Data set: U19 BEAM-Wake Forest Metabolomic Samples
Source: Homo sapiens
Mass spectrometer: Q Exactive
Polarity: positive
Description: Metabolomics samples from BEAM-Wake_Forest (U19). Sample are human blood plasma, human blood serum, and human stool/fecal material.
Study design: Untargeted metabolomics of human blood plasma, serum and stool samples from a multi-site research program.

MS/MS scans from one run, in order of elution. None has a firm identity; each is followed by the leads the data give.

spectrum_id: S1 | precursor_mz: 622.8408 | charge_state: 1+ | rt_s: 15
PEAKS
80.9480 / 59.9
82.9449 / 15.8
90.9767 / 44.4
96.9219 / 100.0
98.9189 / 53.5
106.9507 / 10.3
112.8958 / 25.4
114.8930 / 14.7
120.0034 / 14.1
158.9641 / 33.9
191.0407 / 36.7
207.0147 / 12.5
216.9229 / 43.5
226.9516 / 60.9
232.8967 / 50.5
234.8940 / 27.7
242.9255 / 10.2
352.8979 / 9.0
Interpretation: Likely inorganic or metal-containing ion.

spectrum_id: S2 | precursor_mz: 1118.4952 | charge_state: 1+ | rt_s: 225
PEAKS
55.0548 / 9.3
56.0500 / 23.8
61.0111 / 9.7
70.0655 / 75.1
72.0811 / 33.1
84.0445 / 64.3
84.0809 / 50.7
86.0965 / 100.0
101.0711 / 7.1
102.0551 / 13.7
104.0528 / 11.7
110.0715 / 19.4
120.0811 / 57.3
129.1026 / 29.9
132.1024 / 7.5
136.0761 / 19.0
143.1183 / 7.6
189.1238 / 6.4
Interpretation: Small ions: 143.1183 C7H15N2O+, 136.0761 C8H10NO+, 132.1024 C6H14NO2+, 129.1026 C6H13N2O+, 120.0811 C8H10N+, 110.0715 C5H8N3+, 102.0551 C4H8NO2+, 101.0711 C4H9N2O+, 86.0965 C5H12N+, 84.0809 C5H10N+, 84.0445 C4H6NO+, 72.0811 C4H10N+, 70.0655 C4H8N+, 56.0500 C3H6N+, 55.0548 C4H7+. Often a marker: 136.0761 (tyrosine immonium), 120.0811 (phenylalanine immonium), 110.0715 (histidine immonium); isomers are possible.

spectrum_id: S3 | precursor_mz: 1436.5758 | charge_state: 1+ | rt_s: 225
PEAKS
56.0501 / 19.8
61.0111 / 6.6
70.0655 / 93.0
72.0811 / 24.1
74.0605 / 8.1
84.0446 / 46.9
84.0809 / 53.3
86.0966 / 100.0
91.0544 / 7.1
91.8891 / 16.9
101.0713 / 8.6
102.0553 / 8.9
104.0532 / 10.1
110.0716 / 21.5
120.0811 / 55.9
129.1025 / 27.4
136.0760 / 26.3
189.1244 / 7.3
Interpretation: Small ions: 136.0760 C8H10NO+, 129.1025 C6H13N2O+, 120.0811 C8H10N+, 110.0716 C5H8N3+, 102.0553 C4H8NO2+, 101.0713 C4H9N2O+, 91.0544 C7H7+, 86.0966 C5H12N+, 84.0809 C5H10N+, 84.0446 C4H6NO+, 74.0605 C3H8NO+, 72.0811 C4H10N+, 70.0655 C4H8N+. Often a marker: 136.0760 (tyrosine immonium), 120.0811 (phenylalanine immonium), 110.0716 (histidine immonium); isomers are possible.

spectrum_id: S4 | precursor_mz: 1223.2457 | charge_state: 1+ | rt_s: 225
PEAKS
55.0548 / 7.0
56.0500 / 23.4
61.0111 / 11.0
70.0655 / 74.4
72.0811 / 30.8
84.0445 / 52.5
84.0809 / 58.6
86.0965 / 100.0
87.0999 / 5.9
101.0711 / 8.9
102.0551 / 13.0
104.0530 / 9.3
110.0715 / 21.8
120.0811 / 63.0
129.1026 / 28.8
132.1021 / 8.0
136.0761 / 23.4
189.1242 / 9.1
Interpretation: Small ions: 136.0761 C8H10NO+, 132.1021 C6H14NO2+, 129.1026 C6H13N2O+, 120.0811 C8H10N+, 110.0715 C5H8N3+, 102.0551 C4H8NO2+, 101.0711 C4H9N2O+, 86.0965 C5H12N+, 84.0809 C5H10N+, 84.0445 C4H6NO+, 72.0811 C4H10N+, 70.0655 C4H8N+, 56.0500 C3H6N+, 55.0548 C4H7+. Often a marker: 136.0761 (tyrosine immonium), 120.0811 (phenylalanine immonium), 110.0715 (histidine immonium); isomers are possible.

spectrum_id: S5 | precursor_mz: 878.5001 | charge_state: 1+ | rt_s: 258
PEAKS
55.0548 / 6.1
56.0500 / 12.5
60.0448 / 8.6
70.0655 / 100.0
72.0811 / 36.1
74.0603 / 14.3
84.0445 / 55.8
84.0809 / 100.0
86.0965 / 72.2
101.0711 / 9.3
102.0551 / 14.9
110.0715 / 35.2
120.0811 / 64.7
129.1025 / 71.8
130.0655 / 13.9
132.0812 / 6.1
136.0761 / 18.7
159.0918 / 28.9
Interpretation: Small ions: 159.0918 C10H11N2+, 136.0761 C8H10NO+, 132.0812 C9H10N+, 130.0655 C9H8N+, 129.1025 C6H13N2O+, 120.0811 C8H10N+, 110.0715 C5H8N3+, 102.0551 C4H8NO2+, 101.0711 C4H9N2O+, 86.0965 C5H12N+, 84.0809 C5H10N+, 84.0445 C4H6NO+, 74.0603 C3H8NO+, 72.0811 C4H10N+, 70.0655 C4H8N+, 60.0448 C2H6NO+, 56.0500 C3H6N+, 55.0548 C4H7+. Often a marker: 159.0918 (tryptophan immonium), 136.0761 (tyrosine immonium), 120.0811 (phenylalanine immonium); isomers are possible.

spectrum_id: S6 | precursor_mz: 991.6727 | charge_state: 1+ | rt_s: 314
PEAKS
51.9577 / 4.7
52.9361 / 5.0
70.0653 / 7.0 [C4H8N+]
86.0965 / 9.0 [C5H12N+]
91.8887 / 24.9
104.1071 / 100.0 [C5H14NO+]
105.1107 / 9.0
181.9093 / 6.2
184.0738 / 68.8 [C5H15NO4P+]
315.7453 / 6.0
350.7216 / 6.7
369.1679 / 7.7 [C15H30O8P+]
433.4174 / 6.9
496.3401 / 29.3 [C24H51NO7P+]
509.2745 / 7.3
728.3209 / 7.9
837.3011 / 8.2
Interpretation: Likely the lipid LPC 16:0 (C24H50NO7P, [2M+H]+). Another ion of the same compound would help confirm this.

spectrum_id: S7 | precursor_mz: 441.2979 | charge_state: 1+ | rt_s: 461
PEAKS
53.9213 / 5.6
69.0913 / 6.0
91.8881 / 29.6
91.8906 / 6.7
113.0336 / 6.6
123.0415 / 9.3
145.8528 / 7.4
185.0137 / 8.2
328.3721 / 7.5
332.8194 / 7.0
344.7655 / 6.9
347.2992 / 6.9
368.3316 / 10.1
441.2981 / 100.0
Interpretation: Composition C26H42NaO4+; not identified further. Another ion of the same compound would help confirm this.
